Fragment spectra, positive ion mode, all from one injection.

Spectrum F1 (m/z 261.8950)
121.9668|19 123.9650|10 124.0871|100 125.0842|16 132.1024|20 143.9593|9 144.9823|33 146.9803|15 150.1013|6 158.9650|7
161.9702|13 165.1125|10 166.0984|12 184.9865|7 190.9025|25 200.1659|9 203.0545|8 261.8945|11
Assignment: Not annotated. Retention 11.3 min.

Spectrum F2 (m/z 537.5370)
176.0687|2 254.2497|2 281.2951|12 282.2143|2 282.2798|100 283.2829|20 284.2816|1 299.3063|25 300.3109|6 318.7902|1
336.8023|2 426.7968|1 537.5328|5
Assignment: Tentatively N-[2-(hexadecanoylamino)ethyl]hexadecanamide, CCCCCCCCCCCCCCCC(=O)NCCNC(=O)CCCCCCCCCCCCCCC or a related isomer (C34H68N2O2, [M+H]+). Confidence 0.68. Retention 12.0 min.
Annotated peaks: 537.5328 = C34H69N2O2+ precursor; 299.3063 = C18H39N2O+; 282.2798 = C18H36NO+; 281.2951 = C18H37N2+
Structure candidates for C34H68N2O2 [M+H]+, most likely first: N-[2-(hexadecanoylamino)ethyl]hexadecanamide, CCCCCCCCCCCCCCCC(=O)NCCNC(=O)CCCCCCCCCCCCCCC 68%; other 32%

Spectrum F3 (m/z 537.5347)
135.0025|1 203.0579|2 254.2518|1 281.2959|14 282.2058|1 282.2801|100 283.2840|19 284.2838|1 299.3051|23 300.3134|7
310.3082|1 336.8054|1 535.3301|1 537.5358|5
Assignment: Tentatively N-[2-(hexadecanoylamino)ethyl]hexadecanamide, CCCCCCCCCCCCCCCC(=O)NCCNC(=O)CCCCCCCCCCCCCCC or a related isomer (C34H68N2O2, [M+H]+). Likely class: Fatty Acyls. Confidence 0.68. Retention 12.0 min.
Annotated peaks: 537.5358 = C34H69N2O2+ precursor; 299.3051 = C18H39N2O+; 282.2801 = C18H36NO+; 281.2959 = C18H37N2+
Structure candidates for C34H68N2O2 [M+H]+, most likely first: N-[2-(hexadecanoylamino)ethyl]hexadecanamide, CCCCCCCCCCCCCCCC(=O)NCCNC(=O)CCCCCCCCCCCCCCC 68%; other 32%

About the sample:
Acquired on: maXis
Study design: Untargeted LC-MS/MS metabolomics of a plate of fermented food samples (pickles, yogurt, tempeh, miso, bread, chocolate, salami and others) from the Global FoodOmics project. Samples are ethanol extracts with no designed treatment comparison; foods differ by type.
Method: maXis Impact, C18 RP-UHPLC, positive mode LC-MS/MS
Run type: blank
Project: GFOP - Food - Plate4 fermented
